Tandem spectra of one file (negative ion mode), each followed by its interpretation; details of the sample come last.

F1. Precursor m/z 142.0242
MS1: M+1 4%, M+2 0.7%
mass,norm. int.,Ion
71.024,36,C2H3N2O- loss of C2HNO2
97.003,100,C3HN2O2- loss of CH3NO
99.019,29,C3H3N2O2- loss of HNCO
114.029,33,C3H4N3O2- loss of CO
Assignment: Ion C4H4N3O3-, likely [M-H]- of C4H5N3O3; structure open. Confidence 0.72. RT = 6.0 min Collision energy 30.

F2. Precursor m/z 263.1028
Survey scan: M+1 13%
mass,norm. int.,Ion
127.050,13,C5H7N2O2-
128.034,3,
145.060,100,C5H9N2O3- (piece *NC(CCC(N)=O)C(=O)O)
263.101,6,precursor
Assignment: Likely Phenylacetylglutamine, NC(=O)CCC(NC(=O)Cc1ccccc1)C(=O)O (C13H16N2O4, [M-H]-). Likely class: Carboxylic acids and derivatives. Confidence 0.83. RT = 6.0 min Collision energy 30.
Candidates for C13H16N2O4 [M-H]-, with the chance of each: Phenylacetylglutamine, NC(=O)CCC(NC(=O)Cc1ccccc1)C(=O)O: 83% | none of these: 17%

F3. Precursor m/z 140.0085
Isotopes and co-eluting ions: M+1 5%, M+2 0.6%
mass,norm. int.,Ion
55.584,10,
85.011,9,
97.003,100,C3HN2O2- loss of HNCO
105.410,12,
107.699,10,
119.221,9,
131.386,10,
140.009,17,precursor
Assignment: Ion C4H2N3O3-, likely [M-H]- of C4H3N3O3; structure open. A better scan would help confirm this. Confidence 0.75. RT = 6.0 min Collision energy 30.

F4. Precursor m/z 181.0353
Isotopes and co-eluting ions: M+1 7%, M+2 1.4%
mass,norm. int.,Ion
59.012,1,
71.012,1,
73.028,1,
83.024,5,C3H3N2O- loss of C3H2N2O2
89.022,1,
92.918,1,
101.023,1,
122.022,1,
138.029,36,C5H4N3O2- loss of HNCO
181.035,100,precursor
Assignment: [M-H]- of C6H6N4O3; best candidate, uncertain: 1-methyluric acid, Cn1c(=O)[nH]c2[nH]c(=O)[nH]c2c1=O. Likely class: Imidazopyrimidines. Confidence 0.58. RT = 6.1 min Collision energy 30.
Candidates for C6H6N4O3 [M-H]-, with the chance of each: 1-methyluric acid, Cn1c(=O)[nH]c2[nH]c(=O)[nH]c2c1=O: 58% | 9-Methyluric acid, Cn1c(=O)[nH]c2c(=O)[nH]c(=O)[nH]c21: 3% | none of these: 39%

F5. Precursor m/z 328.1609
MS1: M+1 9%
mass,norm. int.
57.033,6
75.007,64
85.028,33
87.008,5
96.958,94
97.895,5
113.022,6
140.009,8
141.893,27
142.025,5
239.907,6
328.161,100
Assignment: Small ions: 87.008 C3H3O3-, 75.007 C2H3O3-, 57.033 C3H5O-. RT = 6.1 min Collision energy 30.

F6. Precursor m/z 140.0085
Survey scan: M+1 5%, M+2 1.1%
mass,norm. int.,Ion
57.200,17,
58.804,16,
97.003,100,C3HN2O2- loss of HNCO
97.640,16,
99.843,17,
Assignment: Ion C4H2N3O3-, likely [M-H]- of C4H3N3O3; structure open. A better scan would help confirm this. Confidence 0.76. RT = 6.1 min Collision energy 30.

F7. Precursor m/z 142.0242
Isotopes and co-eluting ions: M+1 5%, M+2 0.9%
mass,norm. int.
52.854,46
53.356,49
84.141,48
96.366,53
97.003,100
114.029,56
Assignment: Tentative composition C4H4N3O3-. A better scan would help confirm this. RT = 6.1 min Collision energy 30.

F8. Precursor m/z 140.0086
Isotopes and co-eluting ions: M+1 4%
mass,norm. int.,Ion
60.133,20,
64.462,20,
97.003,100,C3HN2O2- loss of HNCO
100.322,21,
Assignment: Ion C4H2N3O3-, likely [M-H]- of C4H3N3O3; structure open. A better scan would help confirm this. Confidence 0.78. RT = 6.1 min Collision energy 30.

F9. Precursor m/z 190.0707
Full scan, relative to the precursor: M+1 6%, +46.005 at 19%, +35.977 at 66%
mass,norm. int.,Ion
53.962,2,
58.993,2,
85.028,30,C4H5O2-
87.007,3,C3H3O3-
98.023,3,C4H4NO2- loss of C3H8O3
98.988,2,
101.023,3,C4H5O3- loss of C3H7NO2
101.951,3,
102.946,3,
106.887,3,
111.043,2,C6H7O2- loss of CH5NO3
127.039,5,C6H7O3- loss of CH5NO2
136.039,3,C7H6NO2- loss of 3 H2O
154.050,9,C7H8NO3- loss of 2 H2O
172.060,4,C7H10NO4- loss of H2O
185.947,3,
190.071,100,precursor
Assignment: Ion C7H12NO5-, likely [M-H]- of C7H13NO5; structure open. Confidence 0.80. RT = 6.1 min Collision energy 30.

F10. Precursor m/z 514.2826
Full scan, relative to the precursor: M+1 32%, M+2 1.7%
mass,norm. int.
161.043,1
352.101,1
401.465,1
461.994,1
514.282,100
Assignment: Tentative composition C26H44NO7S-. A better scan would help confirm this. RT = 6.1 min Collision energy 30.

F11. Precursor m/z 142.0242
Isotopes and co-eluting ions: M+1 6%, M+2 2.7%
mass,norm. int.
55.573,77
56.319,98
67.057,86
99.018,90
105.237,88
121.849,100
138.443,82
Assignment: Tentative composition C4H4N3O3-. A better scan would help confirm this. Some main peaks are unassigned, so the spectrum may be mixed. RT = 6.2 min Collision energy 30.

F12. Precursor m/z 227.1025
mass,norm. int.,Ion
71.012,3,
82.028,11,C4H4NO-
85.028,6,C4H5O2-
99.007,23,C4H3O3-
111.007,11,C5H3O3-
112.039,5,C5H6NO2-
112.986,21,C4HO4-
116.070,6,C5H10NO2-
127.086,8,C6H11N2O-
129.018,8,C5H5O4- loss of C5H10N2
173.007,7,
183.112,100,C9H15N2O2- loss of CO2
227.103,98,precursor
Assignment: Tentatively Pyroglutamylvaline, CC(C)C(NC(=O)C1CCC(=O)N1)C(=O)O or a related isomer (C10H16N2O4, [M-H]-). Likely class: Carboxylic acids and derivatives. Confidence 0.67. The spectrum may be mixed. RT = 6.2 min Collision energy 30.
Candidates for C10H16N2O4 [M-H]-, with the chance of each: Pyroglutamylvaline, CC(C)C(NC(=O)C1CCC(=O)N1)C(=O)O: 67% | none of these: 33%

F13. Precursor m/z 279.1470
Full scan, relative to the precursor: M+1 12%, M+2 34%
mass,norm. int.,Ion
68.498,5,
131.695,5,
199.282,5,
243.170,100,C12H23N2O3- loss of HCl
266.106,5,
Assignment: Ion C12H24ClN2O3-, likely [M+Cl]- of C12H24N2O3; structure open. This ion alone may not settle the call. Confidence 0.85. RT = 6.2 min Collision energy 30.

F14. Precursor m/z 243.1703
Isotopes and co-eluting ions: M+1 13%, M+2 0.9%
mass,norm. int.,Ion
114.091,1,
129.102,2,C6H13N2O-
130.086,28,C6H12NO2-
182.153,1,
199.180,30,C11H23N2O- loss of CO2
243.170,100,precursor
Assignment: Ion C12H23N2O3-, likely [M-H]- of C12H24N2O3; structure open. Confidence 1.00. RT = 6.2 min Collision energy 30.
Candidates for C12H24N2O3 [M-H]-, with the chance of each: Leucylleucine, CC(C)CC(N)C(=O)NC(CC(C)C)C(=O)O: 30% | H-Leu-Ile-OH, CCC(C)C(NC(=O)C(N)CC(C)C)C(=O)O: 13% | H-Ile-Leu-OH, CCC(C)C(N)C(=O)NC(CC(C)C)C(=O)O: 5% | Isoleucylisoleucine, CCC(C)C(N)C(=O)NC(C(=O)O)C(C)CC: 4% | none of these: 48%

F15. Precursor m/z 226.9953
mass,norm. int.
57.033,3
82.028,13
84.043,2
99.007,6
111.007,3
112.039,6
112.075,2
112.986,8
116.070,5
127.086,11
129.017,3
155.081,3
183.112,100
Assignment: Tentative composition C6H8ClO7-. A better scan would help confirm this. Some main peaks are unassigned, so the spectrum may be mixed. The spectrum may be mixed. RT = 6.2 min Collision energy 30.

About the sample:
Instrument: Thermo Q Exactive Plus Orbitrap
Study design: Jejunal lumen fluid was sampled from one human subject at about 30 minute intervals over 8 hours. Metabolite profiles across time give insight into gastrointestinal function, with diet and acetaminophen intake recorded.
Run type: pooled QC
Method: HILIC, negative mode
Sample metadata: material: Jejunum
Study: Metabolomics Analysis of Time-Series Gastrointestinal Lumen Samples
